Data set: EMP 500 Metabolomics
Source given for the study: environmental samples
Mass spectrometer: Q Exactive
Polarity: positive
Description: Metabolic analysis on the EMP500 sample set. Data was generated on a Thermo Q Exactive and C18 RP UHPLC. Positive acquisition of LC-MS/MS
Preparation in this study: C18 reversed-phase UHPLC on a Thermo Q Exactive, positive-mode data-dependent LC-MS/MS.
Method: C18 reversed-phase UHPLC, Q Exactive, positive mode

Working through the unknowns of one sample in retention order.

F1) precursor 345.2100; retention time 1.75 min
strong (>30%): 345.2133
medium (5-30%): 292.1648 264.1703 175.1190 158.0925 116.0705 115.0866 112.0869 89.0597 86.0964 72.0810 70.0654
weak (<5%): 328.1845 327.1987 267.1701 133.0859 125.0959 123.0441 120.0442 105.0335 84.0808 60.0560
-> Precursor loses NH3 to 328.1845, H2O to 327.1987. By mass alone: 133.0859 C6H13O3+, 125.0959 C8H13O+, 123.0441 C7H7O2+, 116.0705 C5H10NO2+, 115.0866 C5H11N2O+, 112.0869 C5H10N3+, 89.0597 C4H9O2+, 86.0964 C5H12N+, 84.0808 C5H10N+, 72.0810 C4H10N+, 70.0654 C4H8N+. Formula: undetermined. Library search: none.

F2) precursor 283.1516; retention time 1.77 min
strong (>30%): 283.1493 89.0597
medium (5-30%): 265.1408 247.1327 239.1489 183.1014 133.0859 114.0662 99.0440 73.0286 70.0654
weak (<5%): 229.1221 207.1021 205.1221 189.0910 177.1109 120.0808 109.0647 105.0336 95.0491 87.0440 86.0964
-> Precursor loses H2O to 265.1408. By mass alone: 133.0859 C6H13O3+, 120.0808 C8H10N+, 114.0662 C4H8N3O+, 99.0440 C5H7O2+, 89.0597 C4H9O2+, 87.0440 C4H7O2+, 86.0964 C5H12N+, 73.0286 C3H5O2+, 70.0654 C4H8N+. Formula: undetermined. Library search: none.

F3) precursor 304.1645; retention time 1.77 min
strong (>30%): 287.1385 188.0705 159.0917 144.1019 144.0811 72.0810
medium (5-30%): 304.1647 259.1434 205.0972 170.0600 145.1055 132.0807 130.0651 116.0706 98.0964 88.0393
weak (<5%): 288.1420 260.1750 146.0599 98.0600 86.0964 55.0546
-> Likely Val-trp, CC(C)C(N)C(=O)NC(Cc1c[nH]c2ccccc12)C(=O)O or a close isomer (C16H21N3O3, [M+H]+).
Annotated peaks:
- m/z 72.0810 C4H10N+
- m/z 86.0964 C5H12N+
- m/z 88.0393 C3H6NO2+
- m/z 98.0964 C6H12N+
- m/z 116.0706 C5H10NO2+
- m/z 130.0651 C9H8N+
- m/z 132.0807 C9H10N+
- m/z 144.0811 C10H10N+
- m/z 144.1019 C7H14NO2+
- m/z 159.0917 C10H11N2+
- m/z 170.0600 C11H8NO+
- m/z 188.0705 C11H10NO2+
- m/z 205.0972 C11H13N2O2+ (loss of C5H9NO)
- m/z 259.1434 C15H19N2O2+ (loss of CH3NO)
- m/z 260.1750 C15H22N3O+ (loss of CO2)
- m/z 287.1385 C16H19N2O3+ (loss of NH3)
- m/z 304.1647 precursor
Possible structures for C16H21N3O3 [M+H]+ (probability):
- 0.71 Val-trp, CC(C)C(N)C(=O)NC(Cc1c[nH]c2ccccc12)C(=O)O
- 0.04 tryptophylvaline, CC(C)C(NC(=O)C(N)Cc1c[nH]c2ccccc12)C(=O)O
- 0.03 2-(2-aminopentanoylamino)-3-(1H-indol-3-yl)propanoic acid, CCCC(N)C(=O)NC(Cc1c[nH]c2ccccc12)C(=O)O
- 0.22 none of these

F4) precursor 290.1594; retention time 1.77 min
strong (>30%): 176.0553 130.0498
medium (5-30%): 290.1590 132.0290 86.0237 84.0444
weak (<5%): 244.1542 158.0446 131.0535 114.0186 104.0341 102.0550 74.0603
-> Ion C13H24NO6+, likely [M+H]+ of C13H23NO6; structure open. Likely class: Carboxylic acids and derivatives.
Annotated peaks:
- m/z 84.0444 C4H6NO+
- m/z 86.0237 C3H4NO2+
- m/z 130.0498 C5H8NO3+
- m/z 132.0290 C4H6NO4+
- m/z 176.0553 C6H10NO5+
- m/z 244.1542 C12H22NO4+ (loss of CH2O2)
- m/z 290.1590 precursor

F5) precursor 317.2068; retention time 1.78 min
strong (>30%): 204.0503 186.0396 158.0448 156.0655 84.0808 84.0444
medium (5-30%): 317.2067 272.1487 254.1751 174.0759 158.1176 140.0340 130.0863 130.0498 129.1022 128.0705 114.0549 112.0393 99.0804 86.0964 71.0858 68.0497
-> Precursor loses C2H7N to 272.1487. By mass alone: 158.1176 C8H16NO2+, 158.0448 C6H8NO4+, 156.0655 C7H10NO3+, 130.0863 C6H12NO2+, 130.0498 C5H8NO3+, 129.1022 C6H13N2O+, 128.0705 C6H10NO2+, 114.0549 C5H8NO2+, 112.0393 C5H6NO2+, 99.0804 C6H11O+, 86.0964 C5H12N+, 84.0808 C5H10N+, 84.0444 C4H6NO+, 71.0858 C5H11+, 68.0497 C4H6N+. Formula: undetermined. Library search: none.

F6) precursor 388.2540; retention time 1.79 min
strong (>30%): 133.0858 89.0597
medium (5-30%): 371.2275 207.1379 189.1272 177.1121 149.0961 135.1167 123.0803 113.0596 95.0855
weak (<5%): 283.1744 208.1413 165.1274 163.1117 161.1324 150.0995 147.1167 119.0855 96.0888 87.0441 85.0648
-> Likely Octaethylene glycol, OCCOCCOCCOCCOCCOCCOCCOCCO or a close isomer (C16H34O9, [M+NH4]+).
Annotated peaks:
- m/z 85.0648 C5H9O+
- m/z 89.0597 C4H9O2+
- m/z 95.0855 C7H11+
- m/z 113.0596 C6H9O2+
- m/z 119.0855 C9H11+
- m/z 123.0803 C8H11O+
- m/z 133.0858 C6H13O3+
- m/z 135.1167 C10H15+
- m/z 149.0961 C10H13O+
- m/z 161.1324 C12H17+
- m/z 177.1121 C8H17O4+
- m/z 189.1272 C13H17O+
- m/z 207.1379 C13H19O2+
- m/z 371.2275 C16H35O9+ (loss of NH3)
Possible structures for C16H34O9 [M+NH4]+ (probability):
- 0.44 Octaethylene glycol, OCCOCCOCCOCCOCCOCCOCCOCCO
- 0.56 none of these

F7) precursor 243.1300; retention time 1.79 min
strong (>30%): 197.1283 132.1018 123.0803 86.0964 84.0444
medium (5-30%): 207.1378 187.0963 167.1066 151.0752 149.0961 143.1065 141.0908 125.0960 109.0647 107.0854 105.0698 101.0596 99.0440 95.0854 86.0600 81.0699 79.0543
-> By mass alone: 143.1065 C8H15O2+, 132.1018 C6H14NO2+, 101.0596 C5H9O2+, 86.0964 C5H12N+, 86.0600 C4H8NO+. Formula: undetermined. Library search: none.

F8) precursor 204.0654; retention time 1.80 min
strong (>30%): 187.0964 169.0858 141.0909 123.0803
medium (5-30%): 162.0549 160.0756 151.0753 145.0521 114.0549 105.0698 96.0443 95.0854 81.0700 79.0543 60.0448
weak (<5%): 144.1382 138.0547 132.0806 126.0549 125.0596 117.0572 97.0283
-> The ion is C11H10NO3+. This scan alone may not settle the call. Some main peaks are unassigned, so the spectrum may be mixed.

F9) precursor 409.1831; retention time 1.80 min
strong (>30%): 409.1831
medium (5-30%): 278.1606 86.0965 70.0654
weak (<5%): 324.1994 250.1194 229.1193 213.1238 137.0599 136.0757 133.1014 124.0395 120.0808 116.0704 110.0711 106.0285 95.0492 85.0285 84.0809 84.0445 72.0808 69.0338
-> By mass alone: 137.0599 C8H9O2+, 136.0757 C8H10NO+, 133.1014 C10H13+, 124.0395 C6H6NO2+, 120.0808 C8H10N+, 116.0704 C5H10NO2+, 110.0711 C5H8N3+, 95.0492 C6H7O+, 86.0965 C5H12N+, 85.0285 C4H5O2+, 84.0809 C5H10N+, 84.0445 C4H6NO+, 72.0808 C4H10N+, 70.0654 C4H8N+, 69.0338 C4H5O+. Candidate ion formulas, none certain: C17H25N6O6+ (score 0.09, explains 96%). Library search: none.

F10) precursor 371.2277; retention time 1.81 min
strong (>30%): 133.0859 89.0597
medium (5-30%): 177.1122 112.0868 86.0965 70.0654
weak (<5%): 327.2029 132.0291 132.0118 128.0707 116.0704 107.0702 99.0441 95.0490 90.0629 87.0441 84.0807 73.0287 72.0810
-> By mass alone: 133.0859 C6H13O3+, 112.0868 C5H10N3+, 89.0597 C4H9O2+, 86.0965 C5H12N+, 70.0654 C4H8N+. Candidate ion formulas, none certain: C17H31N4O5+ (score 0.18, explains 92%). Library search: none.

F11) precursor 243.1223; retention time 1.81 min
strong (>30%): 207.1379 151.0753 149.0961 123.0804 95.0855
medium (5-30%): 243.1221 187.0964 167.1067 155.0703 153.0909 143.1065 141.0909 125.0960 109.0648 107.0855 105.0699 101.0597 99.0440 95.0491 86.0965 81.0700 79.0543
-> Precursor loses C6H10O5 to 81.0700. By mass alone: 155.0703 C8H11O3+, 149.0961 C10H13O+, 143.1065 C8H15O2+, 141.0909 C8H13O2+, 125.0960 C8H13O+, 123.0804 C8H11O+, 109.0648 C7H9O+, 107.0855 C8H11+, 105.0699 C8H9+, 101.0597 C5H9O2+, 99.0440 C5H7O2+, 95.0855 C7H11+, 95.0491 C6H7O+, 86.0965 C5H12N+, 81.0700 C6H9+, 79.0543 C6H7+. Formula: undetermined. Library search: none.

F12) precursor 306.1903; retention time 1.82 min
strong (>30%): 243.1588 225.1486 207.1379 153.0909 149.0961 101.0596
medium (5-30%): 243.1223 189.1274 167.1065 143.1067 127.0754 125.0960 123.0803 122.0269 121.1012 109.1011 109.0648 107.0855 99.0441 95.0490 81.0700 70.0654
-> Ion C14H28NO6+, likely [M+NH4]+ of C14H24O6; structure open.
Annotated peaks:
- m/z 81.0700 C6H9+
- m/z 95.0490 C6H7O+
- m/z 99.0441 C5H7O2+
- m/z 101.0596 C5H9O2+
- m/z 107.0855 C8H11+
- m/z 109.0648 C7H9O+
- m/z 109.1011 C8H13+
- m/z 121.1012 C9H13+
- m/z 123.0803 C8H11O+
- m/z 125.0960 C8H13O+
- m/z 127.0754 C7H11O2+
- m/z 143.1067 C8H15O2+
- m/z 149.0961 C10H13O+
- m/z 153.0909 C9H13O2+
- m/z 167.1065 C10H15O2+
- m/z 189.1274 C13H17O+
- m/z 207.1379 C13H19O2+ (loss of CH9NO4)
- m/z 225.1486 C13H21O3+ (loss of CH7NO3)
- m/z 243.1223 C12H19O5+ (loss of C2H9NO)
- m/z 243.1588 C13H23O4+ (loss of CH5NO2)

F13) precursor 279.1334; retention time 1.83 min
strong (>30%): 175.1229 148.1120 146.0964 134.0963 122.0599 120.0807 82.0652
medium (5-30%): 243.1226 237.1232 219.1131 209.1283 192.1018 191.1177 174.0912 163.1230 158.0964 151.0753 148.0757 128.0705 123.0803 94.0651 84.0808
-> Tentative composition C14H19N2O4+.
Annotated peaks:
- m/z 82.0652 C5H8N+
- m/z 84.0808 C5H10N+
- m/z 94.0651 C6H8N+
- m/z 120.0807 C8H10N+
- m/z 122.0599 C7H8NO+
- m/z 123.0803 C8H11O+
- m/z 128.0705 C6H10NO2+
- m/z 134.0963 C9H12N+
- m/z 146.0964 C10H12N+
- m/z 148.0757 C9H10NO+
- m/z 148.1120 C10H14N+
- m/z 151.0753 C9H11O2+
- m/z 158.0964 C11H12N+
- m/z 163.1230 C10H15N2+
- m/z 174.0912 C11H12NO+
- m/z 175.1229 C11H15N2+
- m/z 191.1177 C11H15N2O+ (loss of C3H4O3)
- m/z 192.1018 C11H14NO2+ (loss of C3H5NO2)
- m/z 209.1283 C11H17N2O2+ (loss of C3H2O2)
- m/z 219.1131 C12H15N2O2+ (loss of C2H4O2)
- m/z 237.1232 C12H17N2O3+ (loss of C2H2O)

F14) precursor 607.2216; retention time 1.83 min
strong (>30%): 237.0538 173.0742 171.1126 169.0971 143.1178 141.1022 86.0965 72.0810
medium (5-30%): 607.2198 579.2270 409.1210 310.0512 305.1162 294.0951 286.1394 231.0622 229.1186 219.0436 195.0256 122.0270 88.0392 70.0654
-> Tentative composition C23H39N6O9S2+.
Annotated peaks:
- m/z 70.0654 C4H8N+
- m/z 72.0810 C4H10N+
- m/z 86.0965 C5H12N+
- m/z 88.0392 C3H6NO2+
- m/z 122.0270 C3H8NO2S+
- m/z 141.1022 C7H13N2O+
- m/z 143.1178 C7H15N2O+
- m/z 169.0971 C8H13N2O2+
- m/z 171.1126 C8H15N2O2+
- m/z 173.0742 C7H13N2OS+
- m/z 579.2270 C22H39N6O8S2+ (loss of CO)
- m/z 607.2198 precursor
Possible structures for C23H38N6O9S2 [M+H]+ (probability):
- 0.11 CC(C)CC(NC(=O)CNC(=O)C1CCCN1C(=O)C(N)CS)C(=O)NC(CC(=O)O)C(=O)NC(CS)C(=O)O (in silico)
- 0.89 none of these

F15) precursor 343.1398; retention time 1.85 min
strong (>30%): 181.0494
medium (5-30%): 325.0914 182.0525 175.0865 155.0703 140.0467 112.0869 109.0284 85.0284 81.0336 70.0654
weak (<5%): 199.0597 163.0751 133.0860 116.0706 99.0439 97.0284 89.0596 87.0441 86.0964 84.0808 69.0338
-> Candidate ion formulas, none certain: C17H19N4O4+ (score 0.69, explains 89%). The first would be C17H18N4O4 as [M+H]+. If C17H19N4O4+: fragments: 181.0494 C9H9O4+, 175.0865 C10H11N2O+, 163.0751 C10H11O2+, 155.0703 C8H11O3+, 112.0869 C5H10N3+, 109.0284 C6H5O2+, 85.0284 C4H5O2+, 81.0336 C5H5O+, 70.0654 C4H8N+, 69.0338 C4H5O+. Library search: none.

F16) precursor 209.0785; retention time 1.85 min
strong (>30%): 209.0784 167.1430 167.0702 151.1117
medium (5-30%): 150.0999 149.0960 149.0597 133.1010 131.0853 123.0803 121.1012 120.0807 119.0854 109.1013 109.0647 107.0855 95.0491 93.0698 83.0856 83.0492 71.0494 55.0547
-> By mass alone: 123.0803 C8H11O+, 109.1013 C8H13+, 109.0647 C7H9O+, 107.0855 C8H11+, 95.0491 C6H7O+, 93.0698 C7H9+, 83.0856 C6H11+, 83.0492 C5H7O+, 71.0494 C4H7O+, 55.0547 C4H7+. Formula: undetermined. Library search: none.

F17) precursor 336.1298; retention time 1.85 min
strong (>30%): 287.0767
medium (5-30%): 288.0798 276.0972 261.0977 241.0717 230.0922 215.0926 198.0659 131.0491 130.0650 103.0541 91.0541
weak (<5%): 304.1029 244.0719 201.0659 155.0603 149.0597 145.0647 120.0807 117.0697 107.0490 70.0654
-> Tentative composition C14H18N5O5+.
Annotated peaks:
- m/z 91.0541 C7H7+
- m/z 103.0541 C8H7+
- m/z 107.0490 C7H7O+
- m/z 120.0807 C8H10N+
- m/z 130.0650 C9H8N+
- m/z 131.0491 C9H7O+
- m/z 149.0597 C9H9O2+
- m/z 155.0603 C10H7N2+
- m/z 198.0659 C11H8N3O+
- m/z 215.0926 C11H11N4O+
- m/z 230.0922 C12H12N3O2+
- m/z 241.0717 C12H9N4O2+ (loss of C2H9NO3)
- m/z 261.0977 C12H13N4O3+ (loss of C2H5NO2)
- m/z 276.0972 C13H14N3O4+ (loss of CH4N2O)
- m/z 287.0767 C13H11N4O4+ (loss of CH7NO)

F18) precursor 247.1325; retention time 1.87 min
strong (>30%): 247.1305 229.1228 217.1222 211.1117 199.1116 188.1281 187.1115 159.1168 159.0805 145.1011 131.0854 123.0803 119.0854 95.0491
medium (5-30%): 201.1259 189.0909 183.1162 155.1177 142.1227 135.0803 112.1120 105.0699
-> Precursor loses H2O to 229.1228, CH2O to 217.1222, 2 H2O to 211.1117, C2H4O2 to 187.1115. By mass alone: 159.1168 C12H15+, 155.1177 C8H15N2O+, 145.1011 C11H13+, 142.1227 C8H16NO+, 135.0803 C9H11O+, 131.0854 C10H11+, 123.0803 C8H11O+, 119.0854 C9H11+, 112.1120 C7H14N+, 105.0699 C8H9+, 95.0491 C6H7O+. Formula: undetermined. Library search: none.

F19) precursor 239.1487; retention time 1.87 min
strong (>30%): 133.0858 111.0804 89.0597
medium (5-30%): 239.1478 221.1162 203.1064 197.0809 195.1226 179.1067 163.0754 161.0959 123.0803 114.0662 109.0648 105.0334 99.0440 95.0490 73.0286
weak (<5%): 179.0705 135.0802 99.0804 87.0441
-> [M+H]+ of C10H22O6, probably pentaethylene glycol, OCCOCCOCCOCCOCCO.
Annotated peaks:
- m/z 73.0286 C3H5O2+
- m/z 89.0597 C4H9O2+
- m/z 95.0490 C6H7O+
- m/z 99.0440 C5H7O2+
- m/z 99.0804 C6H11O+
- m/z 105.0334 C7H5O+
- m/z 109.0648 C7H9O+
- m/z 111.0804 C7H11O+
- m/z 123.0803 C8H11O+
- m/z 133.0858 C6H13O3+
- m/z 135.0802 C9H11O+
- m/z 195.1226 C8H19O5+ (loss of C2H4O)
- m/z 239.1478 precursor
Possible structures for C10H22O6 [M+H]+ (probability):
- 0.76 pentaethylene glycol, OCCOCCOCCOCCOCCO
- 0.24 none of these

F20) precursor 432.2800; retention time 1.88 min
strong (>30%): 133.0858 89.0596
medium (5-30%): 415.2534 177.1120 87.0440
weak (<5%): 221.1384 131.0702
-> [M+NH4]+ of C18H38O10, probably Nonaethylene glycol, OCCOCCOCCOCCOCCOCCOCCOCCOCCO.
Annotated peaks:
- m/z 87.0440 C4H7O2+
- m/z 89.0596 C4H9O2+
- m/z 133.0858 C6H13O3+
- m/z 177.1120 C8H17O4+
- m/z 415.2534 C18H39O10+ (loss of NH3)
Possible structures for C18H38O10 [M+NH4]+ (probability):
- 0.88 Nonaethylene glycol, OCCOCCOCCOCCOCCOCCOCCOCCOCCO
- 0.12 none of these

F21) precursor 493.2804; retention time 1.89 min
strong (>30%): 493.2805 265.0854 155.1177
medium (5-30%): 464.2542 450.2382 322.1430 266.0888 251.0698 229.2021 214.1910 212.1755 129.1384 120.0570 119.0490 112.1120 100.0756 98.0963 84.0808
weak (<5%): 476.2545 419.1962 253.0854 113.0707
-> Tentatively O=C1C2c3cc(ccc3OC2c2ccc(O)cc2)C2CC(O)=NCCCN1CCCCNCCCN2 or a related isomer (C28H36N4O4, [M+H]+).
Annotated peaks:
- m/z 84.0808 C5H10N+
- m/z 98.0963 C6H12N+
- m/z 100.0756 C5H10NO+
- m/z 112.1120 C7H14N+
- m/z 113.0707 C5H9N2O+
- m/z 119.0490 C8H7O+
- m/z 120.0570 C8H8O+•
- m/z 129.1384 C7H17N2+
- m/z 155.1177 C8H15N2O+
- m/z 212.1755 C11H22N3O+
- m/z 214.1910 C11H24N3O+
- m/z 229.2021 C11H25N4O+
- m/z 251.0698 C16H11O3+
- m/z 253.0854 C16H13O3+
- m/z 265.0854 C17H13O3+
- m/z 322.1430 C20H20NO3+
- m/z 419.1962 C25H27N2O4+ (loss of C3H10N2)
- m/z 450.2382 C26H32N3O4+ (loss of C2H5N)
- m/z 464.2542 C27H34N3O4+ (loss of CH3N)
- m/z 476.2545 C28H34N3O4+ (loss of NH3)
- m/z 493.2805 precursor
Possible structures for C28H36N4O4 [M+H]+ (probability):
- 0.35 O=C1C2c3cc(ccc3OC2c2ccc(O)cc2)C2CC(O)=NCCCN1CCCCNCCCN2
- 0.12 O=C1CC2NCCCNCCCCN(CCCN1)C(=O)C=Cc1ccc(O)c(c1)Oc1ccc2cc1
- 0.11 O=C1CC2NCCCNCCCCN(CCCN1)C(=O)C1c3c(cccc32)OC1c1ccc(O)cc1
- 0.06 O=C1CC2NCCCCNCCCN(CCCN1)C(=O)C1c3cc2ccc3OC1c1ccc(O)cc1
- 0.36 none of these

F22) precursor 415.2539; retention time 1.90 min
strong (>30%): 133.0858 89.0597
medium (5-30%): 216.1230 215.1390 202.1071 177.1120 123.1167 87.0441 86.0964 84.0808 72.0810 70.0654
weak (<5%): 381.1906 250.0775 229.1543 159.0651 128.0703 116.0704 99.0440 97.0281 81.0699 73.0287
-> By mass alone: 133.0858 C6H13O3+, 123.1167 C9H15+, 89.0597 C4H9O2+, 87.0441 C4H7O2+, 86.0964 C5H12N+, 84.0808 C5H10N+, 72.0810 C4H10N+, 70.0654 C4H8N+. Candidate ion formulas, none certain: C19H35N4O6+ (score 0.17, explains 94%). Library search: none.
